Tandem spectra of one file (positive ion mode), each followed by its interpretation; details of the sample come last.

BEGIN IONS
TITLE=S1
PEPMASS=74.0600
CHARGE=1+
56.0498 372 C3H6N+ (loss of H2O)
57.0338 66 C3H5O+ (loss of NH3)
74.0600 999 C3H8NO+ precursor
END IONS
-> Ion C3H8NO+, likely [M+H]+ of C3H7NO; structure open. Observed at 15.6 min. CE 40.
Structure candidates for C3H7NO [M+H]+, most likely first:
  Aminoacetone, CC(=O)CN: 0.27
  Acetone oxime, CC(C)=NO: 0.06
  N-Methylacetamide, CNC(C)=O: 0.03
  3-Aminopropanal, NCCC=O: 0.03
  other: 0.61

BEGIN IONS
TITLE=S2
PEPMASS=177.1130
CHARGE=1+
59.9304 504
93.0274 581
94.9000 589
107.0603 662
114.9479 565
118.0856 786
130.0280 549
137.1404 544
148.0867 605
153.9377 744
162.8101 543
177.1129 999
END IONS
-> Tentative composition C9H13N4+. This ion alone may not settle the call. Much of the strong signal is not assigned to this ion. Observed at 15.7 min. CE 40.

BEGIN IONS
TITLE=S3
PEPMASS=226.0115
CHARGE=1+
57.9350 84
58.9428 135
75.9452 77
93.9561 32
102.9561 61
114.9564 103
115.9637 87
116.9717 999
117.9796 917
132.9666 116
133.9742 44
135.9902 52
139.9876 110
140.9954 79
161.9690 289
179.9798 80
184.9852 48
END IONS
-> Likely inorganic or metal-containing ion. Observed at 15.7 min. CE 40.

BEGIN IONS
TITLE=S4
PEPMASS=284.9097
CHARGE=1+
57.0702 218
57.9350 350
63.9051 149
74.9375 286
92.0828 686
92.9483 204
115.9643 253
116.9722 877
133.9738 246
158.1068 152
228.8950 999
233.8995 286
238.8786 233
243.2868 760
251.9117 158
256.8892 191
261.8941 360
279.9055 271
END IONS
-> Likely inorganic or metal-containing ion. Observed at 15.7 min. CE 40.

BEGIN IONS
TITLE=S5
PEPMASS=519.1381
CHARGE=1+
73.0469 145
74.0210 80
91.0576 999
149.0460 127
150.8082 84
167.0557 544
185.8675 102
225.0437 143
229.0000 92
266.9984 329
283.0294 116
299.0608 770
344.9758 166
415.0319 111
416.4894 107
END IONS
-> Likely siloxane background ion. Observed at 15.7 min. CE 40.

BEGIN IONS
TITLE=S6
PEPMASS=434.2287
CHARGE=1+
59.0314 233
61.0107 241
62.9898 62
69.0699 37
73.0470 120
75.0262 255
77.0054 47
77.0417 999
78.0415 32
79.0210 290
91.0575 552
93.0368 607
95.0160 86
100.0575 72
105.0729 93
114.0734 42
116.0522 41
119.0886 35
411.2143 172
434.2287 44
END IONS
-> Candidate ion formulas, none certain: C23H36N3OS2+ (score 0.12, explains 70%). Observed at 15.7 min. CE 40.

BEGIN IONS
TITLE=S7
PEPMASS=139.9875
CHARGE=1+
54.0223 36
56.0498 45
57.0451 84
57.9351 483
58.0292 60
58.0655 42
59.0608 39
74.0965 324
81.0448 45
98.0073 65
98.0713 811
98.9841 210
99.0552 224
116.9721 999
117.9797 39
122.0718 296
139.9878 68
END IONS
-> Likely inorganic or metal-containing ion. This scan alone may not settle the call. Observed at 15.7 min. CE 40.

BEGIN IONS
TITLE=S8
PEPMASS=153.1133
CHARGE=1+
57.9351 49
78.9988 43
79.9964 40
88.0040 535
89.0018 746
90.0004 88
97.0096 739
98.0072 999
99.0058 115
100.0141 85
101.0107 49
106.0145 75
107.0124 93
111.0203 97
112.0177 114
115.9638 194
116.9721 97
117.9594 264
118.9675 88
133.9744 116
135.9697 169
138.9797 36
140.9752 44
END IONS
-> Composition C7H13N4+; not identified further. This ion alone may not settle the call. Much of the strong signal is not assigned to this ion. Observed at 15.7 min. CE 40.

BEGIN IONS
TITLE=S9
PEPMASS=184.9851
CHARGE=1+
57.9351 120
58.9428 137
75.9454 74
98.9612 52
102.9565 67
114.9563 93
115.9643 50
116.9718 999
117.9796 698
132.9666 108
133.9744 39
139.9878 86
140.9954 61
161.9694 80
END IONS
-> Likely inorganic or metal-containing ion. Observed at 15.7 min. CE 40.

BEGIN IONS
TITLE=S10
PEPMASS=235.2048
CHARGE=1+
68.0938 415
71.9930 479
95.0856 999 C7H11+
107.0850 541 C8H11+
109.1010 593 C8H13+
135.1166 590 C10H15+
205.8334 507
235.2063 629 C16H27O+ precursor
END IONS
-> Tentative composition C16H27O+. Observed at 15.7 min. CE 40.
Structure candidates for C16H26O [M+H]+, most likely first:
  CC1(C)CCCC2(C)C1=CCC1(C)OCCC12: 0.05
  C=CCC(C)(C)C(=O)CC1CC=C(C)C1(C)C: 0.05
  other: 0.90

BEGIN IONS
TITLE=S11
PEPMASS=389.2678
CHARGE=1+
57.0702 142 C4H9+
59.2506 101
60.3496 106
69.0699 610 C5H9+
74.1777 111
78.1255 121
97.5944 109
120.2243 97
149.0227 999 C8H5O3+
351.4499 95
END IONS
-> Tentative composition C24H37O4+. Class: Benzene and substituted derivatives. Observed at 15.8 min. CE 40.
Structure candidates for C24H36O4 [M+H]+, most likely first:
  2-[(E)-hexadec-4-enoxy]carbonylbenzoic acid, CCCCCCCCCCCC=CCCCOC(=O)c1ccccc1C(=O)O: 0.16
  2-O-(2-cyclohexylethyl) 1-O-octyl benzene-1,2-dicarboxylate, CCCCCCCCOC(=O)c1ccccc1C(=O)OCCC1CCCCC1: 0.04
  other: 0.80

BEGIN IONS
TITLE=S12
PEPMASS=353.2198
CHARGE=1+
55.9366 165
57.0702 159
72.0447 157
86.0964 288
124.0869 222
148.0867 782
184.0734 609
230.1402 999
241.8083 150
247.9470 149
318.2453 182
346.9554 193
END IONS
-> Unknown. Observed at 15.8 min. CE 40.

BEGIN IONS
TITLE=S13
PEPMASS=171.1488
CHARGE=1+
55.0545 245 C4H7+
68.9519 98
72.0444 999 C3H6NO+ (loss of C6H13N)
83.0854 129 C6H11+ (loss of C3H8N2O)
89.0708 690 C3H9N2O+ (loss of C6H10)
102.9989 102
171.1488 664 C9H19N2O+ precursor
END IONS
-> Ion C9H19N2O+, likely [M+H]+ of C9H18N2O; structure open. Observed at 15.8 min. CE 40.
Structure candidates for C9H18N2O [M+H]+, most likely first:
  3-Cyclohexyl-1,1-dimethylurea, CN(C)C(=O)NC1CCCCC1: 0.28
  other: 0.72

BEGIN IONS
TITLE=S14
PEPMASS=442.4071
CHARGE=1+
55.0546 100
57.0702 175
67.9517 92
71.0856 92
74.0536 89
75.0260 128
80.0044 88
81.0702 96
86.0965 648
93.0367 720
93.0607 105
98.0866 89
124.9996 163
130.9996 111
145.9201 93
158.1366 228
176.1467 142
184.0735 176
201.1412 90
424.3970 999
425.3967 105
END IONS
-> Neutral losses: H2O to 424.3970. Candidate ion formulas, none certain: C27H56NOS+ (score 0.41, explains 56%). Observed at 15.8 min. CE 40.

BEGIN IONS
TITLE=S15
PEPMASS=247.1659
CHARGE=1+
83.0606 57 C4H7N2+
107.0607 31
124.0872 999 C6H10N3+
125.0910 47
148.0869 62 C8H10N3+ (loss of C4H9N3)
END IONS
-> Tentative composition C12H19N6+. Observed at 15.8 min. CE 40.

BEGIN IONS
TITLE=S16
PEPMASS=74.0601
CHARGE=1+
56.0498 389 C3H6N+ (loss of H2O)
57.0339 75 C3H5O+ (loss of NH3)
74.0601 999 C3H8NO+ precursor
END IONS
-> [M+H]+ of C3H7NO; best candidate, uncertain: Aminoacetone, CC(=O)CN. Observed at 15.8 min. CE 40.
Structure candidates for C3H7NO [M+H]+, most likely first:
  Aminoacetone, CC(=O)CN: 0.52
  other: 0.48

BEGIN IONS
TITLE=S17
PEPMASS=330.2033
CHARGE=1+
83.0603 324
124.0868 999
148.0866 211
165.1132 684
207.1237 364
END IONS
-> Unassigned. Observed at 15.8 min. CE 40.

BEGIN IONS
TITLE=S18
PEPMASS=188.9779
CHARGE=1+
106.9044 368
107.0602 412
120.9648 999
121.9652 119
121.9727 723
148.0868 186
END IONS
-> Likely inorganic or metal-containing ion. Observed at 15.9 min. CE 40.

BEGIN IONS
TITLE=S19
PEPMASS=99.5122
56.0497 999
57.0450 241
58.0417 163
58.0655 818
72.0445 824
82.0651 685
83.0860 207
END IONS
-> No confident match or formula. Observed at 15.9 min. CE 40.

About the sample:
Species: Canis lupus familiaris
Acquired on: Thermo Q Exactive Orbitrap
Sample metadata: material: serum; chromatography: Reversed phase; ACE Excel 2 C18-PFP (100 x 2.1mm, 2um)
Data set: Canine Diabetes - Preliminary Evaluation of Testing Methods
